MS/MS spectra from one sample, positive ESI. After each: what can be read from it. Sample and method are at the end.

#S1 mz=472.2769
strong (>30%): 183.1484 [C10H19N2O+] 169.1331 [C9H17N2O+] 211.1443 [C11H19N2O2+] 155.0813 [C7H11N2O2+] 357.2122 [C16H29N4O5+] 147.0760 [C5H11N2O3+]
medium (5-30%): 197.1286 [C10H17N2O2+] 302.1703 [C13H24N3O5+] 260.1603 [C11H22N3O4+] 226.1538 [C11H20N3O2+] 470.2966 127.0857 [C6H11N2O+] 254.1507 130.0487 [C5H8NO3+]
ID: Ion C21H38N5O7+, likely [M+H]+ of C21H37N5O7; structure open. Class: Polypeptides. Estimated probability 0.80. RT 162 s.

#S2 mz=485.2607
strong (>30%): 197.1286 [C10H17N2O2+] 243.1340 [C11H19N2O4+] 132.1005 [C6H14NO2+]
medium (5-30%): 244.1352 198.1326 86.0947 [C5H12N+] 120.0798 [C8H10N+] 341.1844 [C20H25N2O3+] 225.1220 [C11H17N2O3+] 84.0433 [C4H6NO+] 129.0649 [C5H9N2O2+]
weak (<5%): 217.1320 [C13H17N2O+] 183.1110 [C9H15N2O2+] 187.1093
ID: The ion is C22H37N4O8+. This scan alone may not settle the call. Estimated probability 0.96. RT 162 s.

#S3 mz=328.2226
strong (>30%): 229.1555
medium (5-30%): 169.1315 [C9H17N2O+] 230.1598 110.0712 [C5H8N3+] 84.0794 [C5H10N+] 197.1289 [C10H17N2O2+] 183.1513 129.1017 [C6H13N2O+] 244.1652 [C11H22N3O3+ (C5H8O lost)] 226.1194
weak (<5%): 86.0991 130.0653 [C9H8N+] 120.0810 [C8H10N+]
ID: Ion C16H30N3O4+, likely [M+H]+ of C16H29N3O4; structure open. Estimated probability 0.95. RT 163 s.
Possible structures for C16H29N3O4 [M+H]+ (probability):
  Diprotin B, CC(C)CC(NC(=O)C1CCCN1C(=O)C(N)C(C)C)C(=O)O 0.30
  CCC(C)C(NC(=O)C1CCCN1C(=O)C(N)C(C)C)C(=O)O 0.26
  none of these 0.44

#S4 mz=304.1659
strong (>30%): 159.0909 [C10H11N2+] 188.0703 [C11H10NO2+] 132.0797 [C9H10N+] 146.0579 [C9H8NO+] 144.0806 [C10H10N+]
medium (5-30%): 170.0598 [C11H8NO+] 136.0745 [C8H10NO+] 130.0634 [C9H8N+] 233.1286 [C13H17N2O2+ (C3H5NO lost)] 142.0647 [C10H8N+] 169.1316 [C9H17N2O+] 227.1015 244.1327 [C15H18NO2+ (CH4N2O lost)] 193.0973 [C10H13N2O2+]
ID: Likely Val-trp, CC(C)C(N)C(=O)NC(Cc1c[nH]c2ccccc12)C(=O)O or a close isomer (C16H21N3O3, [M+H]+). Class: Carboxylic acids and derivatives. Estimated probability 0.76. RT 164 s.
Possible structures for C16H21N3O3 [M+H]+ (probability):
  Val-trp, CC(C)C(N)C(=O)NC(Cc1c[nH]c2ccccc12)C(=O)O 0.21
  tryptophylvaline, CC(C)C(NC(=O)C(N)Cc1c[nH]c2ccccc12)C(=O)O 0.13
  none of these 0.66

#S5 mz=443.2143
strong (>30%): 169.1327 [C9H17N2O+] 195.0759 [C9H11N2O3+] 272.1614 86.0949 [C5H12N+] 235.1200 [C16H15N2+] 167.0803 [C8H11N2O2+] 212.1029 [C9H14N3O3+] 217.1203 [C14H17O2+] 197.1283 [C10H17N2O2+] 329.1816 [C14H25N4O5+] 155.0797 [C7H11N2O2+] 226.1555 363.1777 241.0819 [C10H13N2O5+]
ID: Ion C19H31N4O8+, likely [M+H-H2O]+ of C19H32N4O9; structure open. This scan alone may not settle the call. Estimated probability 0.72. RT 165 s.

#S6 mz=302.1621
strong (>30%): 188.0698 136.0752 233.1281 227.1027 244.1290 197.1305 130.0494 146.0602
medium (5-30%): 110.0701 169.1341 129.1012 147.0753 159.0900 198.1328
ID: Small ions: 169.1341 C9H17N2O+. No confident formula. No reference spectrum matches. RT 165 s.

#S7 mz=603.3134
strong (>30%): 244.1293
medium (5-30%): 197.1278 [C10H17N2O2+] 603.3140 [precursor] 147.0763 [C5H11N2O3+] 245.1326 169.1328 [C9H17N2O+] 407.1947 [C24H27N2O4+] 314.1730 [C19H24NO3+] 217.1192 [C10H13N6+] 136.0751 [C8H10NO+] 332.1448 261.1226 [C14H17N2O3+] 504.2449 [C24H34N5O7+ (C5H9NO lost)] 233.1286 [C13H17N2O2+]
ID: Likely CC(C)C(N)C(=O)N1CCCC1C(=O)NC(Cc1ccc(O)cc1)C(=O)N1CCCC1C(=O)NC(CCC(N)=O)C(=O)O or a close isomer (C29H42N6O8, [M+H]+). Class: Polypeptides. Estimated probability 0.79. RT 167 s.
Possible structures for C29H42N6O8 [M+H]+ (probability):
  CC(C)C(N)C(=O)N1CCCC1C(=O)NC(Cc1ccc(O)cc1)C(=O)N1CCCC1C(=O)NC(CCC(N)=O)C(=O)O 0.79
  none of these 0.21

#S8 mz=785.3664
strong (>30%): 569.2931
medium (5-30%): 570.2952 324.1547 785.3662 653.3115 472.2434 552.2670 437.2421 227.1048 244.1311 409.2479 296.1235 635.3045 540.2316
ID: Best ion formula, uncertain: C33H53N8O14+. Estimated probability 0.59. RT 168 s.

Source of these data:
Organism: Staphylococcus aureus
Instrument: impact
Sample: strain: D712; time: 3.75 h; method: positive polarity, MS2; medium: CA-MHB
Study: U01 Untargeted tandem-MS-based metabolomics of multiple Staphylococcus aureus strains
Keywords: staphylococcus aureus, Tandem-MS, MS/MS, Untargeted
